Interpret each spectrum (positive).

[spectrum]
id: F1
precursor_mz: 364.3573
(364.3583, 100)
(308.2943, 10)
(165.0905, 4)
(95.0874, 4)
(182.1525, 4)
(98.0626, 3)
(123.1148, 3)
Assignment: A weak lead: FA 20:2 amide of isobutylamine, C24H45NO, [M+H]+. Eluted at 604 s.

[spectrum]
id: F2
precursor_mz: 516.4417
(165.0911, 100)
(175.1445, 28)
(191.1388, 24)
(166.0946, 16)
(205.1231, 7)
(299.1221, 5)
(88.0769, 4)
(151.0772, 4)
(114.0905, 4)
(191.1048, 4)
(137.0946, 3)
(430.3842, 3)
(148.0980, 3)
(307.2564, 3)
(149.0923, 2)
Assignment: The ion is C33H58NO3+. This scan alone may not settle the call. Eluted at 606 s.
Fragment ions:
- 205.1231 C13H17O2+
- 165.0911 C10H13O2+
- 88.0769 C4H10NO+

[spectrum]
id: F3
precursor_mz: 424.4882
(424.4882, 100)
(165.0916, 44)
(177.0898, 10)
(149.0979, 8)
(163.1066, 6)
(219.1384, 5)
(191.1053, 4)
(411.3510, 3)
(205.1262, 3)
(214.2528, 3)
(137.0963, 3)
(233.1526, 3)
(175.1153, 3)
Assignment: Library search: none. No confident formula. Fragments with one fitting formula: 165.0916 C10H13O2+, 137.0963 C9H13O+. Eluted at 613 s.

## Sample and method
Source given for the study: food metagenome
Mass spectrometer: maXis
This injection: method: C18 reverse phase UHPLC, ESI positive, Bruker maXis impact HD; material: Juice_with_coconut; food category: food_source_plant; setting: liquid; extract: ethanol-water (9:1)
Dataset: GFOP - Food - Beverage - Data set 1
Keywords: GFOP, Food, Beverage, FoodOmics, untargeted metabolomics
